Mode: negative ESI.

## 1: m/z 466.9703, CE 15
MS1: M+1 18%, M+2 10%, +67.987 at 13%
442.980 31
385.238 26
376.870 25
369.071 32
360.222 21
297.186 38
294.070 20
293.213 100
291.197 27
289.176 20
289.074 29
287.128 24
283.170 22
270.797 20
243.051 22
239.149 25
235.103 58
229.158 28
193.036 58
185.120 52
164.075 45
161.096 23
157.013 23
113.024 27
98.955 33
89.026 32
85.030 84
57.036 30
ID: No confident formula. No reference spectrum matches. tR 7.4 min.

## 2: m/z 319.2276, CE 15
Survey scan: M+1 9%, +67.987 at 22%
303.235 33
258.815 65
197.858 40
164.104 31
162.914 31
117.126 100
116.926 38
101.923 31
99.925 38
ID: Tentative composition C18H32NaO3-. This ion alone may not settle the call. Some main peaks are unassigned, so the spectrum may be mixed. tR 8.9 min.

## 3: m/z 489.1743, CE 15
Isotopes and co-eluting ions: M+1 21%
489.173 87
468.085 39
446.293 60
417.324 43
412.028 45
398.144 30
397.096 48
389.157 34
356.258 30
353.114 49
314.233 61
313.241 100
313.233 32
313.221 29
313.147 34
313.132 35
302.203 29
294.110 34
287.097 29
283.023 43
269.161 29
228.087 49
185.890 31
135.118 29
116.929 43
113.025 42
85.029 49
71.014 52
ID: Ion formula C23H30NaO10-; adduct and structure open. This ion alone may not settle the call. tR 6.7 min.

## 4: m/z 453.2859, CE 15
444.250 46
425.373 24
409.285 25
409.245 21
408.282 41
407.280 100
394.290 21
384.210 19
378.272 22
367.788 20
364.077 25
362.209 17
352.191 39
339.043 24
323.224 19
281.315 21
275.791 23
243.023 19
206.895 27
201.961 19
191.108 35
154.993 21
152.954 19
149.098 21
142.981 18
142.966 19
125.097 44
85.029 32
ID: Tentative composition C25H41O7-. Some main peaks are unassigned, so the spectrum may be mixed. The spectrum may be mixed. tR 7.5 min.

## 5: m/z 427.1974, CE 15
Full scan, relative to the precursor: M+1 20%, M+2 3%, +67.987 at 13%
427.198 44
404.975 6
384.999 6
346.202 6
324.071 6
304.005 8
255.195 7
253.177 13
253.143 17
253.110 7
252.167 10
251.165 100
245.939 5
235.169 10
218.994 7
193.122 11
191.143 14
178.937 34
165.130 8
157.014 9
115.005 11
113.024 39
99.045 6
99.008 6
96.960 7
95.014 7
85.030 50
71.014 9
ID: Tentative composition C21H31O9-. tR 6.7 min.
Peak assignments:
  71.014 C3H3O2-
  85.030 C4H5O2-
  95.014 C5H3O2-
  99.008 C4H3O3-
  99.045 C5H7O2-
  113.024 C5H5O3-
  115.005 C4H3O4-
  157.014 C6H5O5-
  165.130 C11H17O-
  191.143 C13H19O-
  235.169 C15H23O2- (C6H8O7 lost)
  251.165 C15H23O3- (C6H8O6 lost)
  253.110 C13H17O5- (C8H14O4 lost)
  253.143 C14H21O4- (C7H10O5 lost)
  255.195 C15H27O3- (C6H4O6 lost)
  427.198 C21H31O9- (precursor)

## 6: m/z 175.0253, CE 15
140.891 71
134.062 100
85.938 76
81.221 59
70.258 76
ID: Tentative composition C6H7O6-. Possibly formed in the source. Some main peaks are unassigned, so the spectrum may be mixed. The spectrum may be mixed. tR 8.0 min.

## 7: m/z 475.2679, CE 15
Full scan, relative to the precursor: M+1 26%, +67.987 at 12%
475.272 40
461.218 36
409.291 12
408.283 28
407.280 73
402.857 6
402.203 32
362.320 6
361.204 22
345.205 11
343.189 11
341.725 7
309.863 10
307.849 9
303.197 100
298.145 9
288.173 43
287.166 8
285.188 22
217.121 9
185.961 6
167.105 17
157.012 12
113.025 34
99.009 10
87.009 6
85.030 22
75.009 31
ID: Tentative composition C25H40NaO7-. This ion alone may not settle the call. tR 6.6 min.
Peak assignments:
  75.009 C2H3O3-
  85.030 C4H5O2-
  87.009 C3H3O3-
  99.009 C4H3O3-
  113.025 C5H5O3-
  157.012 C4H6NaO5-
  167.105 C8H16NaO2-
  217.121 C12H18NaO2-
  285.188 C19H25O2- (C6H15NaO5 lost)
  287.166 C18H23O3- (C7H17NaO4 lost)
  303.197 C19H27O3- (C6H13NaO4 lost)
  343.189 C19H28NaO4- (C6H12O3 lost)
  361.204 C21H29O5- (C4H11NaO2 lost)
  475.272 C25H40NaO7- (precursor)

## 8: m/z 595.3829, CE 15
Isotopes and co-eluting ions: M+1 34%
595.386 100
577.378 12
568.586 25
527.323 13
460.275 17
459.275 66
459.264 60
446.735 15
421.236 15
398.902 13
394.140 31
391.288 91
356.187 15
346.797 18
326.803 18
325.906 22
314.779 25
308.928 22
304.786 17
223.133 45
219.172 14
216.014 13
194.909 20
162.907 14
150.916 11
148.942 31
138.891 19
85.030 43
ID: Losses from the precursor: C5H8 to 527.323. No confident formula. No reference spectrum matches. tR 8.2 min.

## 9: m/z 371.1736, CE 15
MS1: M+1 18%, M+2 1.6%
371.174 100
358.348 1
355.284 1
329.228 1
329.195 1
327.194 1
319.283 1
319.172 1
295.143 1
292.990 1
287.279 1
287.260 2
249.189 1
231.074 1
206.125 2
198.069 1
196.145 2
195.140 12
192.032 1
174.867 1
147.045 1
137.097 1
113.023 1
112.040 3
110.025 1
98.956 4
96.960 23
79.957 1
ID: Losses from the precursor: C6H8O6 to 195.140. Ranked ion formulas (unconfirmed): C15H33O6P2-, score 0.21. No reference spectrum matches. tR 7.3 min.

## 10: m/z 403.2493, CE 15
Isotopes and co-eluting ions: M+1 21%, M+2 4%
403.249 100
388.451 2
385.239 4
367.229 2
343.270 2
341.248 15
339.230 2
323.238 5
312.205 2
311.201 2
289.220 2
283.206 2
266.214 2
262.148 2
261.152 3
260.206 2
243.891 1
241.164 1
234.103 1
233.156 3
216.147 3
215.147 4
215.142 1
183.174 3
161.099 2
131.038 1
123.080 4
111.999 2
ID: Ion C24H35O5-, likely [M-H]- of C24H36O5; structure open. tR 7.0 min.
Peak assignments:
  183.174 C12H23O-
  233.156 C15H21O2- (C9H14O3 lost)
  283.206 C20H27O- (C4H8O4 lost)
  311.201 C21H27O2- (C3H8O3 lost)
  323.238 C23H31O- (CH4O4 lost)
  341.248 C23H33O2- (CH2O3 lost)
  367.229 C24H31O3- (2 H2O lost)
  385.239 C24H33O4- (H2O lost)
  403.249 C24H35O5- (precursor)
Ranked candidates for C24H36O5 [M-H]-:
  7alpha,12alpha-dihydroxy-3-oxochol-4-en-24-oate, CC(CCC(=O)O)C1CCC2C3C(O)CC4=CC(=O)CCC4(C)C3CC(O)C12C: 0.22
  6beta,12alpha-Dihydroxy-3-oxochol-4-en-24-oic Acid, CC(CCC(=O)O)C1CCC2C3CC(O)C4=CC(=O)CCC4(C)C3CC(O)C12C: 0.08
  CC(CCC(=O)O)C1CC(=O)C2=C3CCC4CC(O)CCC4(C)C3CC(O)C21C: 0.06
  something else: 0.64

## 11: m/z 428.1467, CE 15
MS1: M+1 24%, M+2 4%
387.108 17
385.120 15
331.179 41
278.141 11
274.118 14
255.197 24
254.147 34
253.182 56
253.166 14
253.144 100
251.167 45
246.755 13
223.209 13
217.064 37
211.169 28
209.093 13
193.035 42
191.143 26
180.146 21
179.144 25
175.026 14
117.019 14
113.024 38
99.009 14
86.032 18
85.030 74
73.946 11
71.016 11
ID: No confident formula. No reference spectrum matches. tR 6.9 min.

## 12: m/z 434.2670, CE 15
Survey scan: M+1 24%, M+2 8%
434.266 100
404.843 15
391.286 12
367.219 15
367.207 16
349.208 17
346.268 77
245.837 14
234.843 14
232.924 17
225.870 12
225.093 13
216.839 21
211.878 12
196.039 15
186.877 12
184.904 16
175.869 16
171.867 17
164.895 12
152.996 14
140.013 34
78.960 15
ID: Tentative composition C21H41NO6P-. This ion alone may not settle the call. Some main peaks are unassigned, so the spectrum may be mixed. tR 8.6 min.

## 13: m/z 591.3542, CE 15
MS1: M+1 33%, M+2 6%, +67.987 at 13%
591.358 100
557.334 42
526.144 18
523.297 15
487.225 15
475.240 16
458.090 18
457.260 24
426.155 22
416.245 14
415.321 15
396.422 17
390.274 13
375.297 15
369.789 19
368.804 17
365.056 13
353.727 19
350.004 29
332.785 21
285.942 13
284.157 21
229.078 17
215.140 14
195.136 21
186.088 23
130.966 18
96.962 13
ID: Losses from the precursor: C6H8O6 to 415.321. No confident formula. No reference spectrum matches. tR 7.8 min.

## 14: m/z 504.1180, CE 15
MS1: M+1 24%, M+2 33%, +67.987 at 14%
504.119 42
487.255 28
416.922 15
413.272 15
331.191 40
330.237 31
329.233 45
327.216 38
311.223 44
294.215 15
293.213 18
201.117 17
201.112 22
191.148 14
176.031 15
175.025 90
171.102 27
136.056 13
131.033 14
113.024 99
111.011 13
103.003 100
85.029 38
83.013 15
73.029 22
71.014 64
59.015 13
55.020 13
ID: No confident formula. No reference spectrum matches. tR 6.6 min.

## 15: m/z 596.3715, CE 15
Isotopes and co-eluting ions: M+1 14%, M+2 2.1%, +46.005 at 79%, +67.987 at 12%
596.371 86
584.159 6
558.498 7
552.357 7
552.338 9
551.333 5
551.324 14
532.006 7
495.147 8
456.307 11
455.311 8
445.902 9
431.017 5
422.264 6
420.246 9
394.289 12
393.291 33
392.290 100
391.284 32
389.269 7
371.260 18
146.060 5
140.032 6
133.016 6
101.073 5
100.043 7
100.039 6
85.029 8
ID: Ion C32H52NO9-, likely [M-H]- of C32H53NO9; structure open. What was isolated is the M+2 isotope of that ion. tR 6.8 min.

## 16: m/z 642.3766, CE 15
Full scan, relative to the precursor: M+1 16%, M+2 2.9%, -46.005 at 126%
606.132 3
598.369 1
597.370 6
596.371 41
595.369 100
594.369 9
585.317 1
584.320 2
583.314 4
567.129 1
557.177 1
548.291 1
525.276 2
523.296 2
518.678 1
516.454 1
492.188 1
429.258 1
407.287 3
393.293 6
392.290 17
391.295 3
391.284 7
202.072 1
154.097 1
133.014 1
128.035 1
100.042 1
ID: Tentative composition C33H54NO11-. What was isolated is the M+2 isotope of that ion. tR 6.8 min.

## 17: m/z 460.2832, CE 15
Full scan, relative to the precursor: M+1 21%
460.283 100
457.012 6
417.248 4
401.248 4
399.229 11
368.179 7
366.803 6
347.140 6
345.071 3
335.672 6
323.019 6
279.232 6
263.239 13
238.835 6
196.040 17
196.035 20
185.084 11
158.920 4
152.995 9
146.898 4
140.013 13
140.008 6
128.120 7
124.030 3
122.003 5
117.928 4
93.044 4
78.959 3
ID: Tentative composition C23H43NO6P-. tR 8.8 min.

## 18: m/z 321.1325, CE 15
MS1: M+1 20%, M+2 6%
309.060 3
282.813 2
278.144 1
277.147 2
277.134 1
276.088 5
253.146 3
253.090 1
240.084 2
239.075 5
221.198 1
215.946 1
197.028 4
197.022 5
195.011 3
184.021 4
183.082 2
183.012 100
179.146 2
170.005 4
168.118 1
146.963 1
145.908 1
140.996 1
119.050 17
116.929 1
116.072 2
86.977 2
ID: Tentative composition C15H22NaO6-. This ion alone may not settle the call. Some main peaks are unassigned, so the spectrum may be mixed. tR 7.6 min.

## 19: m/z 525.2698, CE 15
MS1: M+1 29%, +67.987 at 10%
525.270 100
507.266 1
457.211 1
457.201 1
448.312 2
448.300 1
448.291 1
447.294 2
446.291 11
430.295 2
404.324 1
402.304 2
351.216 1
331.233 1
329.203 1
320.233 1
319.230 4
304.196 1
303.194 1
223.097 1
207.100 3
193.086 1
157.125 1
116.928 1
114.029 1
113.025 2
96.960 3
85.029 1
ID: Tentative composition C27H41O10-. This scan alone may not settle the call. tR 6.8 min.

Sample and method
Instrument: Waters SYNAPT G2-S
